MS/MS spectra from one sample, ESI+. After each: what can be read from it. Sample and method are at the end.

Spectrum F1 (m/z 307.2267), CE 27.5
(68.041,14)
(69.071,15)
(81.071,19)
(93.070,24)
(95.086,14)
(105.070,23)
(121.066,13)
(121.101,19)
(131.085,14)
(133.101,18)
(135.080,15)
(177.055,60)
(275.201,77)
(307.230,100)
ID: Precursor loses CH4O to 275.201. Fragments with one fitting formula: 133.101 C10H13+, 121.101 C9H13+, 105.070 C8H9+, 93.070 C7H9+, 81.071 C6H9+. No formula scored well. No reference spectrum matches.

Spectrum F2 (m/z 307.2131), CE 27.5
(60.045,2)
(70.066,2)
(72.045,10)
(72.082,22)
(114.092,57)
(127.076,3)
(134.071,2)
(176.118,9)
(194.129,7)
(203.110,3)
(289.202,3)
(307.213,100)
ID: Tentative composition C16H27N4O2+.

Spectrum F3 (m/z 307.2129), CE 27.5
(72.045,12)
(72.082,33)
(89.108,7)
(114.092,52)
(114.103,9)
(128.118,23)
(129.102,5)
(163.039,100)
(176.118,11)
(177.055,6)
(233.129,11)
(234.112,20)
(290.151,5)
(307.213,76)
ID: Fragments with one fitting formula: 128.118 C6H14N3+, 114.103 C5H12N3+, 114.092 C6H12NO+, 89.108 C4H13N2+. No formula scored well. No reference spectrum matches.

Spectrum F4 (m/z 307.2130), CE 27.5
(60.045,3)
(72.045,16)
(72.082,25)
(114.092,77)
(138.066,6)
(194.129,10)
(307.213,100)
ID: Tentative composition C16H27N4O2+.

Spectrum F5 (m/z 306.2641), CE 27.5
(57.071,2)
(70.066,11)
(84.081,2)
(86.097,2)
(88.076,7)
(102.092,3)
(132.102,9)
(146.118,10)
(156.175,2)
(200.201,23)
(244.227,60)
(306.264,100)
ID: [M+H]+ of C16H35NO4; best candidate, uncertain: 2-[2-[2-(2-hydroxyethoxy)ethyl-octylamino]ethoxy]ethanol, CCCCCCCCN(CCOCCO)CCOCCO.
Structure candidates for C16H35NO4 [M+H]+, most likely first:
  2-[2-[2-(2-hydroxyethoxy)ethyl-octylamino]ethoxy]ethanol, CCCCCCCCN(CCOCCO)CCOCCO (59%)
  other (41%)

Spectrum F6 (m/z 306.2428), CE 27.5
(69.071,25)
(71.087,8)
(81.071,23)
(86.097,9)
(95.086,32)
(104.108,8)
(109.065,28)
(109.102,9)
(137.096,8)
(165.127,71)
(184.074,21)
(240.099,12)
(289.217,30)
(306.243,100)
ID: Precursor loses NH3 to 289.217. Fragments with one fitting formula: 109.102 C8H13+, 109.065 C7H9O+, 95.086 C7H11+, 86.097 C5H12N+, 81.071 C6H9+. Formula candidates: C19H32NO2+, score 0.77. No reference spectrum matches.

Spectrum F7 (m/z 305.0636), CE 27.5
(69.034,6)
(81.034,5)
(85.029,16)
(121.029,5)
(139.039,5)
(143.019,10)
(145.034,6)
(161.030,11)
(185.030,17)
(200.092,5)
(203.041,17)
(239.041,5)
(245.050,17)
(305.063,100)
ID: Fragments with one fitting formula: 139.039 C7H7O3+, 85.029 C4H5O2+, 81.034 C5H5O+, 69.034 C4H5O+. No formula scored well. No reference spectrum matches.

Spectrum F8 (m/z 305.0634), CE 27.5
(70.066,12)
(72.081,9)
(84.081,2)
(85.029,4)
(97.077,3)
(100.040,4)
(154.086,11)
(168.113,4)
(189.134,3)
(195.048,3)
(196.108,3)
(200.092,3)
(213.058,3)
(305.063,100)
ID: Fragments with one fitting formula: 168.113 C8H14N3O+, 100.040 C4H6NO2+, 85.029 C4H5O2+, 72.081 C4H10N+, 70.066 C4H8N+. Often a marker: 70.066 (proline immonium); isomers are possible. No formula scored well. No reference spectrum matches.

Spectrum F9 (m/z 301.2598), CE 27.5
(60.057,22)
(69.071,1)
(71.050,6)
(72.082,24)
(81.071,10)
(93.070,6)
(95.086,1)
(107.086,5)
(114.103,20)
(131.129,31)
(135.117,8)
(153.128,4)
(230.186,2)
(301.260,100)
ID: Fragments with one fitting formula: 135.117 C10H15+, 131.129 C5H15N4+, 114.103 C5H12N3+, 93.070 C7H9+, 81.071 C6H9+. No formula scored well. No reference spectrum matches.

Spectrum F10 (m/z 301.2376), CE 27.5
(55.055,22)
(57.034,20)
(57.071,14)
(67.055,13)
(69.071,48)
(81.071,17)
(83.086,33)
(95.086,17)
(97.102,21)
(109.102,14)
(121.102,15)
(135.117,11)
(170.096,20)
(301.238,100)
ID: Tentatively the lipid MG 14:1 (C17H32O4, [M+H]+).

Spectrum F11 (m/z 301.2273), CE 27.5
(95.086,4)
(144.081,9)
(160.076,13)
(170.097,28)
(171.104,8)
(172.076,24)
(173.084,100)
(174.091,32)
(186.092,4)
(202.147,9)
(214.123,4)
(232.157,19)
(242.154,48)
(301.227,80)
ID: Precursor loses C3H9N to 242.154. Tentative composition C19H29N2O+.

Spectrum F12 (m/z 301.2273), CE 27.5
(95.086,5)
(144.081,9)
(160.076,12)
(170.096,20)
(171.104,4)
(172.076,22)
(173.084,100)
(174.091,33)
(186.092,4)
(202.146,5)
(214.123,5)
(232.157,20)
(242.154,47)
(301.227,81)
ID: Precursor loses C3H9N to 242.154. Tentative composition C19H29N2O+.

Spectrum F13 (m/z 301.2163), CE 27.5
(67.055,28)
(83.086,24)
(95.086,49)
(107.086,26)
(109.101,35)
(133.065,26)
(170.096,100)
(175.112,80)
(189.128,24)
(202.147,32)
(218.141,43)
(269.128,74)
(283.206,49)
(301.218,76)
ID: Precursor loses H2O to 283.206. Ion formula C20H29O2+; adduct and structure open.

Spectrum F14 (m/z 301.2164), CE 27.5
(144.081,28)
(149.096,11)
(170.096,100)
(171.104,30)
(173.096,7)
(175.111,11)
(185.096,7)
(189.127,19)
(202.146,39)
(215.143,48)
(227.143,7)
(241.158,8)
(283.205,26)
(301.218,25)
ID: Precursor loses H2O to 283.205. Ion formula C20H29O2+; adduct and structure open.

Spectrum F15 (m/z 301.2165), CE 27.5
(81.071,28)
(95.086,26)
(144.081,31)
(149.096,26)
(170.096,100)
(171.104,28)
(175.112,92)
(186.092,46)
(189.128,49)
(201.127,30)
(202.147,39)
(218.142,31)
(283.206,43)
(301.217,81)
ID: Precursor loses H2O to 283.206. Ion formula C20H29O2+; adduct and structure open.

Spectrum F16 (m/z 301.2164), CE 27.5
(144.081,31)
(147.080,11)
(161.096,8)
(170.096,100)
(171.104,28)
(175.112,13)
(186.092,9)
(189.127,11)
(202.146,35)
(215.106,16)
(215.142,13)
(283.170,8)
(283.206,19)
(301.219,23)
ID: Precursor loses H2O to 283.206. No formula scored well. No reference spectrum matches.

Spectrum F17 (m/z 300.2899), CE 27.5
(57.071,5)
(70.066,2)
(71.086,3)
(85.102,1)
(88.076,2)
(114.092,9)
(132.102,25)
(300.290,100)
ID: Likely formula C18H38NO2 ([M]+, ion C18H38NO2+).
Structure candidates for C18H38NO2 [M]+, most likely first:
  2-(4-dodecylmorpholin-4-ium-4-yl)ethanol, CCCCCCCCCCCC[N+]1(CCO)CCOCC1 (39%)
  other (61%)

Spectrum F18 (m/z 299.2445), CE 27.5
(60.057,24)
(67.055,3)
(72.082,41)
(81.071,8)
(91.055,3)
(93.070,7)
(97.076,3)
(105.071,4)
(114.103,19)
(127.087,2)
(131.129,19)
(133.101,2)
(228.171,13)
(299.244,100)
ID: Likely formula C15H30N4O2 ([M+H]+, ion C15H31N4O2+).

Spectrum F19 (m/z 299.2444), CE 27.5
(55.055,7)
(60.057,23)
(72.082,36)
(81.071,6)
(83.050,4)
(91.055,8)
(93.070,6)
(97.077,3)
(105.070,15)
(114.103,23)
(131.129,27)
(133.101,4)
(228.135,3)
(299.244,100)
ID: Likely formula C15H30N4O2 ([M+H]+, ion C15H31N4O2+).

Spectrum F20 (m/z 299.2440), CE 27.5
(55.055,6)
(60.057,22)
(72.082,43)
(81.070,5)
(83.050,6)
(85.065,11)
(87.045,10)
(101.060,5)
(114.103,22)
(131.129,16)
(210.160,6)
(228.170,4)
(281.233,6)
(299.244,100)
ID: Precursor loses H2O to 281.233. Likely formula C15H30N4O2 ([M+H]+, ion C15H31N4O2+).

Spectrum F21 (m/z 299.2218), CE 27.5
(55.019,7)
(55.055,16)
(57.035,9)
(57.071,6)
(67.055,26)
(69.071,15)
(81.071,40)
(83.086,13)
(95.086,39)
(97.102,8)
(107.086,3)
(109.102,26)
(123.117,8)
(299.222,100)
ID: Likely formula C17H30O4 ([M+H]+, ion C17H31O4+).

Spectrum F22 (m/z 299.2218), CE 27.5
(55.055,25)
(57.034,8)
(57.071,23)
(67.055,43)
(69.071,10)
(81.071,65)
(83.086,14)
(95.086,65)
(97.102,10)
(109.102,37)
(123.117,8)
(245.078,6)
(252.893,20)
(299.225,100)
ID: Fragments with one fitting formula: 123.117 C9H15+, 109.102 C8H13+, 97.102 C7H13+, 95.086 C7H11+, 83.086 C6H11+. No formula scored well. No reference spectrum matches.

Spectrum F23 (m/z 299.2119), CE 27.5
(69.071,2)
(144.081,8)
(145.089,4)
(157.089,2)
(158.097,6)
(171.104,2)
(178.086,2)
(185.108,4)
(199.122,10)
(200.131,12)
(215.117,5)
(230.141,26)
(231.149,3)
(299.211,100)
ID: Precursor loses C5H8 to 231.149. Tentative composition C19H27N2O+.

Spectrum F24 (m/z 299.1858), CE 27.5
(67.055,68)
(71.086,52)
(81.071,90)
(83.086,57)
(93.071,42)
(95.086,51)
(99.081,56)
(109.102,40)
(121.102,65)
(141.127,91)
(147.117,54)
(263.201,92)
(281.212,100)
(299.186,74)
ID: Fragments with one fitting formula: 147.117 C11H15+, 141.127 C9H17O+, 121.102 C9H13+, 99.081 C6H11O+, 95.086 C7H11+. No formula scored well. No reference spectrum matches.

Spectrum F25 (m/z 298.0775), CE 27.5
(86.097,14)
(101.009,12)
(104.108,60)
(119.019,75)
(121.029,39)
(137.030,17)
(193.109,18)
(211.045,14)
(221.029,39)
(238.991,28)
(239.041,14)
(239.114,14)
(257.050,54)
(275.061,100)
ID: Fragments with one fitting formula: 86.097 C5H12N+. No formula scored well. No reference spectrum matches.

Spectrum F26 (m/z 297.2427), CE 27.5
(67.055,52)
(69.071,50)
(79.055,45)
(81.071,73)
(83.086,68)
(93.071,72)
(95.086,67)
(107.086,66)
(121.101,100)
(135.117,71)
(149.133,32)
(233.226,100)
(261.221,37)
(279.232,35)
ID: Precursor loses H2O to 279.232, 2 H2O to 261.221, CH2O2 + H2O to 233.226. Ion formula C18H33O3+; adduct and structure open.

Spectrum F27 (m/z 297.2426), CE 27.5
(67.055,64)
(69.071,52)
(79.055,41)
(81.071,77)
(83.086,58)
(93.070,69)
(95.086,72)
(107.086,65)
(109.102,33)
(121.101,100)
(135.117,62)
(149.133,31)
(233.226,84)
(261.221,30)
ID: Precursor loses 2 H2O to 261.221, CH2O2 + H2O to 233.226. Ion formula C18H33O3+; adduct and structure open.

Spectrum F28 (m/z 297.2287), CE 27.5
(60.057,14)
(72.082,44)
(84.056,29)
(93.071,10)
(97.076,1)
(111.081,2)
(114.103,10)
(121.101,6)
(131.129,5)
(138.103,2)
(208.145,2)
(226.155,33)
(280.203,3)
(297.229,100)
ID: Tentative composition C15H29N4O2+.

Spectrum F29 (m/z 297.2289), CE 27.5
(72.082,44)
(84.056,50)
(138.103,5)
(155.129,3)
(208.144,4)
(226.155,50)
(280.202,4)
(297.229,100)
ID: Tentative composition C15H29N4O2+.

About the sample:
Organism listed for the study: Selaginella moellendorffii
MS platform: Q Exactive
Project: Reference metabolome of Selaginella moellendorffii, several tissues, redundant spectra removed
